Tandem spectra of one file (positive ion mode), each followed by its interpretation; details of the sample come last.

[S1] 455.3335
{(455.3345 10000) (C24H48NaO6+ precursor);(418.7493 286);(405.9685 279);(359.0767 279);(313.9975 271);(245.2456 261);(133.0175 225);(128.0101 266);(119.9225 242);(115.0369 4509) (C3H8NaO3+);(95.0857 369) (C7H11+)}
Call: Ion C24H48NaO6+, likely [M+Na]+ of C24H48O6; structure open. Likely class: Fatty Acyls. This scan alone may not settle the call. Estimated probability 0.91. It comes off at 5.9 min.

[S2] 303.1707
{(181.1057 1155);(180.1023 10000) (C10H14NO2+ (C7H9NO lost));(124.0760 2761) (C7H10NO+ (C10H13NO2 lost))}
Call: Ion formula probably C17H23N2O3+. Estimated probability 0.53. It comes off at 5.9 min.

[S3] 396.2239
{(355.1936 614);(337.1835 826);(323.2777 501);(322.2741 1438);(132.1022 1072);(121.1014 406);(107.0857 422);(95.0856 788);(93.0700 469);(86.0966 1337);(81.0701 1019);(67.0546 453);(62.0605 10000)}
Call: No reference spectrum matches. Formula candidates: C17H34NO9+, score 0.28. Fragments with one fitting formula: 132.1022 C6H14NO2+, 95.0856 C7H11+, 86.0966 C5H12N+, 81.0701 C6H9+, 62.0605 C2H8NO+. It comes off at 6.0 min.

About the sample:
Sample origin: Homo sapiens
MS platform: Q Exactive
Preparation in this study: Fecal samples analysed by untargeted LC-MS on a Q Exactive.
Clinical group: inflammatory bowel disease
Material: feces
Study: IBD Stool Samples Metabolomics
Accession: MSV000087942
